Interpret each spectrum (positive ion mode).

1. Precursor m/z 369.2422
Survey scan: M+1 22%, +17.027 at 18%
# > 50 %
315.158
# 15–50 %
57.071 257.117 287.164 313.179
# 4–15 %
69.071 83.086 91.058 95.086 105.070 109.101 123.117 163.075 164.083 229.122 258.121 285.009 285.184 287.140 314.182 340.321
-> Tentative composition C24H33O3+. Elutes at 652 s. Energy setting: 30.

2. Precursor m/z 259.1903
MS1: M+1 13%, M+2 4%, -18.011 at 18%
# > 50 %
139.112 [C9H15O+] 257.266
# 15–50 %
57.071 [C4H9+] 95.086 [C7H11+] 121.101 [C9H13+] 203.128 [C10H19O4+ loss of C4H8] 233.153 257.190
# 4–15 %
69.071 [C5H9+] 71.086 [C5H11+] 81.070 [C6H9+] 83.086 [C6H11+] 88.076 97.065 [C6H9O+] 109.101 [C8H13+] 119.085 [C9H11+] 123.117 143.086 [C11H11+] 167.073 203.107 203.143 216.072
-> Likely formula C14H26O4 ([M+H]+, ion C14H27O4+). Class: Fatty Acyls. Elutes at 652 s. Energy setting: 30.

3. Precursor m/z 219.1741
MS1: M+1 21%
# > 50 %
219.174 [C15H23O+ (precursor)]
# 4–15 %
95.049 [C6H7O+] 141.000 203.143 [C14H19O+ loss of CH4]
# ≤ 4 %
53.039 [C4H5+] 57.071 [C4H9+] 95.086 [C7H11+] 96.053 105.045 107.086 [C8H11+] 119.049 [C8H7O+] 119.085 [C9H11+] 121.101 [C9H13+ loss of C6H10O] 135.117 [C10H15+ loss of C5H8O] 142.996 143.999 149.096 [C10H13O+ loss of C5H10] 161.026 163.148 [C12H19+ loss of C3H4O] 177.127 [C12H17O+ loss of C3H6] 205.158 [C14H21O+ loss of CH2] 217.122
-> Tentative composition C15H23O+. Elutes at 659 s. Energy setting: 30.

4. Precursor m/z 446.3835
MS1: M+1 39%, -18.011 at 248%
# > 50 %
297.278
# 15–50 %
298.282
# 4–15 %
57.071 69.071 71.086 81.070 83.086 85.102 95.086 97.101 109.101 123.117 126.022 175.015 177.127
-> Low-mass fragments fit 109.101 C8H13+, 95.086 C7H11+, 85.102 C6H13+, 83.086 C6H11+, 81.070 C6H9+, 71.086 C5H11+, 69.071 C5H9+. Elutes at 660 s. Energy setting: 30.

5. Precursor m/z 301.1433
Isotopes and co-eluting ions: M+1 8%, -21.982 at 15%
# > 50 %
301.143 [C18H21O4+ (precursor)]
# 15–50 %
57.071 [C4H9+]
# 4–15 %
69.071 [C5H9+] 81.070 [C6H9+] 83.086 [C6H11+] 95.086 [C7H11+] 97.065 [C6H9O+] 97.101 [C7H13+] 109.101 [C8H13+] 121.101 [C9H13+] 123.117 203.128
# ≤ 4 %
55.055 [C4H7+] 71.086 [C5H11+] 85.102 [C6H13+] 98.105 119.049 [C8H7O+] 123.080 [C8H11O+] 131.086 [C10H11+] 139.111 [C9H15O+] 189.091 [C12H13O2+] 299.200
-> Tentative composition C18H21O4+. Elutes at 660 s. Energy setting: 30.

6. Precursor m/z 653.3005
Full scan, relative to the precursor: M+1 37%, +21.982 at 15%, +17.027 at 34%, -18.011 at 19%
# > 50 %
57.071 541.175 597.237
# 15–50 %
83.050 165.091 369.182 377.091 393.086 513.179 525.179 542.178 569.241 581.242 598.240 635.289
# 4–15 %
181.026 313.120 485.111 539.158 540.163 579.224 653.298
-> Low-mass fragments fit 83.050 C5H7O+. Elutes at 653 s. Energy setting: 30.

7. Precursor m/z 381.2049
# > 50 %
109.101 [C8H13+] 381.205 [C24H29O4+ (precursor)]
# 15–50 %
57.071 [C4H9+] 69.071 [C5H9+] 83.086 [C6H11+] 95.086 [C7H11+] 97.102 [C7H13+] 111.117 [C8H15+] 121.101 [C9H13+] 123.117 135.117 [C10H15+] 137.096 [C9H13O+] 137.132 [C10H17+] 151.148 [C11H19+] 163.148 [C12H19+] 325.143 363.325
# 4–15 %
81.070 [C6H9+] 111.081 [C7H11O+] 149.132 [C11H17+] 191.179 [C14H23+] 353.211 [C23H29O3+ loss of CO]
-> Tentative composition C24H29O4+. The spectrum may be mixed. Elutes at 658 s. Energy setting: 30.

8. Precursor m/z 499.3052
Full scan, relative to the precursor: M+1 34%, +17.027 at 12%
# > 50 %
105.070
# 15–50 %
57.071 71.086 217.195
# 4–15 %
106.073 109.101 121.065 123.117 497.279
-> Ranked ion formulas (unconfirmed): C30H43O6+ 0.80. If C30H43O6+: peaks explained: 217.195 C16H25+, 121.065 C8H9O+, 109.101 C8H13+, 105.070 C8H9+, 71.086 C5H11+, 57.071 C4H9+. Elutes at 654 s. Energy setting: 30.

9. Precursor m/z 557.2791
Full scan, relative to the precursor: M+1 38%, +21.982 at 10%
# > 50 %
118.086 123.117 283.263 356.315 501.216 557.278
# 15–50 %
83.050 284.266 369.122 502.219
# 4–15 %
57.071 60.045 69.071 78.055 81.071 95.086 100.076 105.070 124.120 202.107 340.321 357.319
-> Low-mass fragments fit 118.086 C5H12NO2+, 105.070 C8H9+, 100.076 C5H10NO+, 95.086 C7H11+, 83.050 C5H7O+, 81.071 C6H9+, 78.055 C2H8NO2+, 69.071 C5H9+. Elutes at 658 s. Energy setting: 30.

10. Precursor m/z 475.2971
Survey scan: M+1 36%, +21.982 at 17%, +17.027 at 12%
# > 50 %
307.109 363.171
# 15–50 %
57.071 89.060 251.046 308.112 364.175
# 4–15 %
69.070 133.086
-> Likely formula C28H43O4P ([M+H]+, ion C28H44O4P+). Elutes at 651 s. Energy setting: 30.

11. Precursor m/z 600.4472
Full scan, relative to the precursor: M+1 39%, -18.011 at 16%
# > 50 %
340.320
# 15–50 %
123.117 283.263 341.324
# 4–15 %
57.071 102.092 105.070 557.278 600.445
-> Ranked ion formulas (unconfirmed): C33H62NO8+ 0.77. If C33H62NO8+: fragments: 340.320 C21H42NO2+, 283.263 C18H35O2+, 105.070 C8H9+, 57.071 C4H9+. Elutes at 657 s. Energy setting: 30.

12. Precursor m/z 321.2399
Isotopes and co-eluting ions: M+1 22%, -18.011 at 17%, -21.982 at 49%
# > 50 %
69.071 [C5H9+] 83.086 [C6H11+] 95.086 [C7H11+] 109.101 [C8H13+] 123.117
# 15–50 %
57.071 [C4H9+] 71.086 [C5H11+] 81.070 [C6H9+] 97.102 [C7H13+] 105.070 [C8H9+] 111.117 [C8H15+] 119.049 119.086 [C9H11+] 121.101 [C9H13+] 135.117 [C10H15+] 137.096 [C9H13O+] 137.132 [C10H17+] 149.132 [C11H17+] 227.083 299.062 321.240 [C18H34NaO3+ (precursor)]
# 4–15 %
85.102 [C6H13+]
-> Likely formula C18H34O3 ([M+Na]+, ion C18H34NaO3+). Elutes at 653 s. Energy setting: 30.
Structure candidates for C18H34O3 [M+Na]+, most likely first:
0.09 FA 18:1+1O, CCCCCCCCC1OC1CCCCCCCC(=O)O
0.04 12-Oxooctadecanoic acid, CCCCCCC(=O)CCCCCCCCCCC(=O)O
0.87 none of these

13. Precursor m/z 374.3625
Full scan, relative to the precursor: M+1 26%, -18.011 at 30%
# > 50 %
374.362 [C22H48NO3+ (precursor)]
# 15–50 %
57.071 [C4H9+] 326.341
# 4–15 %
58.066 [C3H8N+] 69.071 [C5H9+] 71.050 [C4H7O+] 71.086 [C5H11+] 74.061 [C3H8NO+] 81.070 [C6H9+] 83.050 [C5H7O+] 83.086 [C6H11+] 85.102 [C6H13+] 95.086 [C7H11+] 97.101 [C7H13+] 101.060 [C5H9O2+] 109.101 [C8H13+] 122.081 [C4H12NO3+] 123.117 316.162 317.164 327.345 357.299
-> Tentative composition C22H48NO3+. This spectrum alone may not be enough to confirm it. Elutes at 654 s. Energy setting: 30.
Structure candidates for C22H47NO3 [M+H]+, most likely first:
0.32 2-[hexadecyl-[2-(2-hydroxyethoxy)ethyl]amino]ethanol, CCCCCCCCCCCCCCCCN(CCO)CCOCCO
0.68 none of these

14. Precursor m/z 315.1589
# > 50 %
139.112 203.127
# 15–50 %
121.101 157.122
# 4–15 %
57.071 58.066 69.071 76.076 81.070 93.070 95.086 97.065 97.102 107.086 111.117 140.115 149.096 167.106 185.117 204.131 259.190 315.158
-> Ranked ion formulas (unconfirmed): C19H23O4+ 0.86. If C19H23O4+: fragments: 185.117 C10H17O3+, 167.106 C10H15O2+, 157.122 C9H17O2+, 149.096 C10H13O+, 139.112 C9H15O+, 121.101 C9H13+, 111.117 C8H15+, 107.086 C8H11+, 97.102 C7H13+, 97.065 C6H9O+, 95.086 C7H11+, 93.070 C7H9+, 81.070 C6H9+, 69.071 C5H9+, 57.071 C4H9+. The spectrum may be mixed. Elutes at 653 s. Energy setting: 30.

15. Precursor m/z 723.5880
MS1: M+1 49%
# > 50 %
102.092 [C5H12NO+] 340.320
# 15–50 %
123.117
# 4–15 %
128.107 [C7H14NO+] 184.169 [C11H22NO+] 283.263 [C18H35O2+] 302.195 341.324 723.587 [C42H79N2O7+ (precursor)]
-> Likely formula C42H78N2O7 ([M+H]+, ion C42H79N2O7+). Elutes at 654 s. Energy setting: 30.
Structure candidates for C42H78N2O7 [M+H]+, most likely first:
0.19 CCCCCCCCCCCCCCCC(=O)OCCN1C(C)(C)CC(OC(=O)CCC(=O)OC2CC(C)(C)N(CCO)C(C)(C)C2)CC1(C)C (in silico)
0.81 none of these

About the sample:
Source: Cricetulus griseus
Mass spectrometer: Thermo Q Exactive Orbitrap
Material: Golgi membrane from CHO cells
Extract: acidified chloroform/methanol (1:2)
This injection: Golgi membrane sample; chromatography: Reversed phase; ACQUITY BEH C8 column (2.1 × 100 mm, 1.7 µm)
Study: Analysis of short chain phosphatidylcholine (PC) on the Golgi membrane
